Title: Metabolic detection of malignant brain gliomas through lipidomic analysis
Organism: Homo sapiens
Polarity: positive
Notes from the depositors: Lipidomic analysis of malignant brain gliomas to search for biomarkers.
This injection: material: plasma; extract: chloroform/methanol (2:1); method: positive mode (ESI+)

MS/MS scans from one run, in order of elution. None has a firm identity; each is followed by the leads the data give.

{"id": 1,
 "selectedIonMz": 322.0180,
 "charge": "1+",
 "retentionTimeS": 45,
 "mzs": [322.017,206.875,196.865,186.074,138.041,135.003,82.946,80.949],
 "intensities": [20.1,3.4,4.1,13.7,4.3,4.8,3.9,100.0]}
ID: Likely inorganic or metal-containing ion.

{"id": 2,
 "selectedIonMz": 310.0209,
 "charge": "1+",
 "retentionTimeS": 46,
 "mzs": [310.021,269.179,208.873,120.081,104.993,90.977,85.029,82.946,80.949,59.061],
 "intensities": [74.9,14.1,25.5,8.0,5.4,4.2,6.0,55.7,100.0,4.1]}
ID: By mass alone: 85.029 C4H5O2+. Formula: undetermined. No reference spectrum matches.

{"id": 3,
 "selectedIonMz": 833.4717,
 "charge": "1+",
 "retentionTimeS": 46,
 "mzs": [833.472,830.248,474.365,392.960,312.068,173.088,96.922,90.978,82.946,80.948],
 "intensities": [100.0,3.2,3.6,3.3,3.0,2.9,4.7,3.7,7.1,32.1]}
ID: Tentative composition C36H74NaO19+. Another ion of the same compound would help confirm this.

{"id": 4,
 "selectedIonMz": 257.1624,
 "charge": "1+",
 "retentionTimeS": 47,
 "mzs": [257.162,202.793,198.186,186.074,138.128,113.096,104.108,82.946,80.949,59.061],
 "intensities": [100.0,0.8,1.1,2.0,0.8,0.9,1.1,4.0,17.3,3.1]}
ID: Composition C14H22N2NaO+; not identified further. Another ion of the same compound would help confirm this.

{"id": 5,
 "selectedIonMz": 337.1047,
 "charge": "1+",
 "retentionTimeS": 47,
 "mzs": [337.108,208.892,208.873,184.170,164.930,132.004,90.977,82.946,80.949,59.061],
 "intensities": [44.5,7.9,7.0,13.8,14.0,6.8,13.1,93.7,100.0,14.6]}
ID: Tentative composition C18H18NaO5+. The call may need more than this one scan.

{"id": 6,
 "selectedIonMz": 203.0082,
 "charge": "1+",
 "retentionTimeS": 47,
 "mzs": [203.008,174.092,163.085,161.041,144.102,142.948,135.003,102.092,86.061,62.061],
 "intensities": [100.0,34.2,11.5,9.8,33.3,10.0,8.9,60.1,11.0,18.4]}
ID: Formula: undetermined. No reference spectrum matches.

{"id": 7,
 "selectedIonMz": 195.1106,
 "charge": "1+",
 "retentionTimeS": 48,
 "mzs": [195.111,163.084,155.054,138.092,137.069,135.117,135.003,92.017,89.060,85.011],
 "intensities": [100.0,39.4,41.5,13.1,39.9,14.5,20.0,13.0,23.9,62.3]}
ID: Precursor loses CH4O to 163.084. By mass alone: 89.060 C4H9O2+. Formula: undetermined. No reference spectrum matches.

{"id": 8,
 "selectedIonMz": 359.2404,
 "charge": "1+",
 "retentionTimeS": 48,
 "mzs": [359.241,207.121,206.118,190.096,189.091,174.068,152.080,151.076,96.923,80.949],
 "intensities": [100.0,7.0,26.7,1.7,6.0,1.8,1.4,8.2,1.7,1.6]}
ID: Composition C17H36NaO6+; not identified further. Another ion of the same compound would help confirm this.

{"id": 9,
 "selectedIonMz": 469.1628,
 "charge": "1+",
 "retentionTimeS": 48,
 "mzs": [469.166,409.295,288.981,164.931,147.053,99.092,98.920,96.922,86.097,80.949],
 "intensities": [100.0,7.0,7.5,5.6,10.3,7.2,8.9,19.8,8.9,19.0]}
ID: By mass alone: 99.092 C5H11N2+, 86.097 C5H12N+. Formula: undetermined. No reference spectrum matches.

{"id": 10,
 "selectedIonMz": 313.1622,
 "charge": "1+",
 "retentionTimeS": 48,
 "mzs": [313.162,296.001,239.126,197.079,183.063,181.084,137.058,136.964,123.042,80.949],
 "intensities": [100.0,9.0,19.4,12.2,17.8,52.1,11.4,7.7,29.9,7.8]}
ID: Tentative formulas, best first: C14H26NaO6+, score 0.09. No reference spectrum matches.

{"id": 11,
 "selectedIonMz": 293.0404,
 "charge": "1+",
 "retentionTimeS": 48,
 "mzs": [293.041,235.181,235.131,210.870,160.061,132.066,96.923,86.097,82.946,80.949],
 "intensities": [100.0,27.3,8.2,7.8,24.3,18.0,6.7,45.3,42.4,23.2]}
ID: By mass alone: 86.097 C5H12N+. Formula: undetermined. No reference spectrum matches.

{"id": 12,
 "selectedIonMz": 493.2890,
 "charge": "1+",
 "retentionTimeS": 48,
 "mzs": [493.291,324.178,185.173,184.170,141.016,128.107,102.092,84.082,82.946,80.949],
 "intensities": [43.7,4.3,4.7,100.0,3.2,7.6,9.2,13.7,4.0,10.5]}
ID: By mass alone: 128.107 C7H14NO+, 102.092 C5H12NO+, 84.082 C5H10N+. Formula: undetermined. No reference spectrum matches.

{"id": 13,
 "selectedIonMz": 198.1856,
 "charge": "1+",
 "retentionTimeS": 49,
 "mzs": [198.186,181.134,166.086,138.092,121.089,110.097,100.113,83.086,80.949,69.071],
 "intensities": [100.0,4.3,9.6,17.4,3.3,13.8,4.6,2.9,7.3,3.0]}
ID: Tentative composition C12H24NO+.

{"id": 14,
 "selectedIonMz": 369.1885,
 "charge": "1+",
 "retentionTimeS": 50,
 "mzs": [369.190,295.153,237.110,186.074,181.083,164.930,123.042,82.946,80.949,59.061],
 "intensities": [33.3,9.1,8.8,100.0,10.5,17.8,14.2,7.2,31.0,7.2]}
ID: Tentative composition C17H30NaO7+. The call may need more than this one scan.

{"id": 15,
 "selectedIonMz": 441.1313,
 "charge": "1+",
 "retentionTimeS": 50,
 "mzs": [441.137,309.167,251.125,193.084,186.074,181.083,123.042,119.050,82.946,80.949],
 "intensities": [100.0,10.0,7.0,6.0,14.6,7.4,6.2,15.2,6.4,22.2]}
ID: Formula: undetermined. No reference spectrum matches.

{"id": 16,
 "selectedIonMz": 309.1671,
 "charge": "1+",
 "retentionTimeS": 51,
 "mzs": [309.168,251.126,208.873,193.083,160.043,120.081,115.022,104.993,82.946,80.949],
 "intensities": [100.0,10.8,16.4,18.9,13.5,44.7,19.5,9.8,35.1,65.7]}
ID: By mass alone: 120.081 C8H10N+. Formula: undetermined. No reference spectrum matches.

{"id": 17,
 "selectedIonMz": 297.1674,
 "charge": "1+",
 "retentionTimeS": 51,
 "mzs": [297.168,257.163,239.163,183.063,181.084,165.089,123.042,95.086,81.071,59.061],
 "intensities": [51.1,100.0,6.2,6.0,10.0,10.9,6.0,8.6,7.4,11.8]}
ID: Tentative composition C14H26NaO5+. The call may need more than this one scan. Much of the strong signal is not assigned to this ion.

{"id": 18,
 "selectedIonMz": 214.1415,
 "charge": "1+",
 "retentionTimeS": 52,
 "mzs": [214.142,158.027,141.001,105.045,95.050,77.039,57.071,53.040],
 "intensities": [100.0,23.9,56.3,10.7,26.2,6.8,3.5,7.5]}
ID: Composition C9H21NNaO3+; not identified further. Another ion of the same compound would help confirm this.

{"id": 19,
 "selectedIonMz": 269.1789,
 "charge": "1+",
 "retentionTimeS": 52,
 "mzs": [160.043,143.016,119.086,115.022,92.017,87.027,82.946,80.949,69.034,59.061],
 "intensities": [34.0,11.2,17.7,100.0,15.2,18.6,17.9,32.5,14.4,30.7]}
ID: By mass alone: 119.086 C9H11+, 69.034 C4H5O+. Formula: undetermined. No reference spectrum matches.

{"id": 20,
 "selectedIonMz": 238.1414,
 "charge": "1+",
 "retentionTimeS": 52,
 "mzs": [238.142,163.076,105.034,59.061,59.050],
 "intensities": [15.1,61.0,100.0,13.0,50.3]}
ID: By mass alone: 59.061 C2H7N2+, 59.050 C3H7O+. Formula: undetermined. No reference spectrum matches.

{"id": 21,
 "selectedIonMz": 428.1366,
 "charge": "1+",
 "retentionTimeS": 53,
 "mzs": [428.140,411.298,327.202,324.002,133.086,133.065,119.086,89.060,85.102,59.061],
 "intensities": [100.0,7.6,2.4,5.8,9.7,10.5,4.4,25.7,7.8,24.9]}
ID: By mass alone: 119.086 C9H11+, 89.060 C4H9O2+, 85.102 C6H13+, 59.061 C2H7N2+. Formula: undetermined. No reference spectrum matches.

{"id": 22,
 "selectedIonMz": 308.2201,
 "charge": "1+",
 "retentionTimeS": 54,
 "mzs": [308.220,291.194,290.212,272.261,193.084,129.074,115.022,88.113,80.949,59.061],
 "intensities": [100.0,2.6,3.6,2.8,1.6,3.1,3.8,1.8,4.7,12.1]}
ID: Tentative composition C16H31NNaO3+.

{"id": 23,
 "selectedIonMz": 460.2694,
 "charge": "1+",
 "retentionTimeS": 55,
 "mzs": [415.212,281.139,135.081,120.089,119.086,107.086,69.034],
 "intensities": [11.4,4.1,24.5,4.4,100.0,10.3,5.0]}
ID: Precursor loses C2H7N to 415.212. Tentative formulas, best first: C26H38NO6+, score 0.81. If C26H38NO6+: main product ions: 415.212 C24H31O6+, 281.139 C15H21O5+, 135.081 C9H11O+, 119.086 C9H11+, 107.086 C8H11+, 69.034 C4H5O+. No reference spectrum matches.

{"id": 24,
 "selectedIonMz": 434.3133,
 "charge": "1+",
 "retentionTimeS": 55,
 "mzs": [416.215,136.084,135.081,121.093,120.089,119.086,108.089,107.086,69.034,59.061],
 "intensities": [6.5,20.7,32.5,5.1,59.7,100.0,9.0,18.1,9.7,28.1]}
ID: By mass alone: 135.081 C9H11O+, 119.086 C9H11+, 107.086 C8H11+, 69.034 C4H5O+, 59.061 C2H7N2+. Formula: undetermined. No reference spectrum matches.

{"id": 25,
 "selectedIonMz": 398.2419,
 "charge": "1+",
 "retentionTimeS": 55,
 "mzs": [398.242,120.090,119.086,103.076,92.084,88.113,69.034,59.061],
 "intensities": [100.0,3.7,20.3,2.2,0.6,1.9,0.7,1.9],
 "ann": ["C21H33N3NaO3+ precursor","","C9H11+","C5H11O2+","","C5H14N+","","C2H7N2+"]}
ID: [M+Na]+ of C21H33N3O3; a weak lead is CC(C)(C)C(=O)Nc1cc(NC(=O)C(C)(C)C)cc(NC(=O)C(C)(C)C)c1 or something close to it. Another ion of the same compound would help confirm this.

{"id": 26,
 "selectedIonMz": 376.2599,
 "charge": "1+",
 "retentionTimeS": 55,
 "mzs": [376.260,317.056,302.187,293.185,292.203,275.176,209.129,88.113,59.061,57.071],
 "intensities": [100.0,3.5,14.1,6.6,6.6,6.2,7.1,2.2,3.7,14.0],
 "ann": ["C21H34N3O3+ precursor","","C17H24N3O2+ (C4H10O lost)","","C16H26N3O2+ (C5H8O lost)","","C11H17N2O2+","C5H14N+","C2H7N2+","C4H9+"]}
ID: [M+H]+ of C21H33N3O3, probably CC(C)(C)C(=O)Nc1cc(NC(=O)C(C)(C)C)cc(NC(=O)C(C)(C)C)c1. Class: Benzene and substituted derivatives.
Possible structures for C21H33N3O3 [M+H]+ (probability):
CC(C)(C)C(=O)Nc1cc(NC(=O)C(C)(C)C)cc(NC(=O)C(C)(C)C)c1: 0.73
not listed: 0.27

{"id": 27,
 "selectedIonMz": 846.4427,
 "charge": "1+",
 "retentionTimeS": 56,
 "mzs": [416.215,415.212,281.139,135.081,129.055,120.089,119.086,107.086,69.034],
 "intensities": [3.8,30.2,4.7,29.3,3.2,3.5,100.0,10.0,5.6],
 "ann": ["","C24H31O6+","C15H21O5+","C9H11O+","","","C9H11+","C8H11+","C4H5O+"]}
ID: Tentative composition C48H64NO12+. Another ion of the same compound would help confirm this.

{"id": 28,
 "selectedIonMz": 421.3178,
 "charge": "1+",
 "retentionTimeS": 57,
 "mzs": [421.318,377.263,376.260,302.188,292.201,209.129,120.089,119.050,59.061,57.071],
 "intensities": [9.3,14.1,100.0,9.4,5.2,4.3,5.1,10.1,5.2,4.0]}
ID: Precursor loses C2H7N to 376.260. By mass alone: 59.061 C2H7N2+. Tentative formulas, best first: C23H41N4O3+, score 0.26. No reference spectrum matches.

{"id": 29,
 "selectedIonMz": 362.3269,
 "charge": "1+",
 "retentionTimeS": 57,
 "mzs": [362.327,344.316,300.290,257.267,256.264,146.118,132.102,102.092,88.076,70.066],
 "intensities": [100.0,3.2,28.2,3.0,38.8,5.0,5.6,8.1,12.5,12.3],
 "ann": ["C20H44NO4+ precursor","C20H42NO3+ (H2O lost)","C18H38NO2+ (C2H6O2 lost)","","","C7H16NO2+","C6H14NO2+","C5H12NO+","C4H10NO+","C4H8N+"]}
ID: Composition C20H44NO4+; not identified further.

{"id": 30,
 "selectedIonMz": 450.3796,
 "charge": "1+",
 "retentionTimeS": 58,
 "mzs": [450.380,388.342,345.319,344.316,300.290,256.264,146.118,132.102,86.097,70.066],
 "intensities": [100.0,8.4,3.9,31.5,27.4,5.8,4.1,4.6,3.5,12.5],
 "ann": ["C24H52NO6+ precursor","C22H46NO4+ (C2H6O2 lost)","","C20H42NO3+","C18H38NO2+","C16H34NO+","C7H16NO2+","C6H14NO2+","C5H12N+","C4H8N+"]}
ID: [M+H]+ of C24H51NO6; a weak lead is CCCCCCCCCCCCN(CCOCCOCCO)CCOCCOCCO or something close to it.
Possible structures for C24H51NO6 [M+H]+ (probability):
CCCCCCCCCCCCN(CCOCCOCCO)CCOCCOCCO: 0.40
CCCCCCCCCCCCN(CCOCCO)CCOCCOCCOCCO (in silico): 0.04
not listed: 0.56
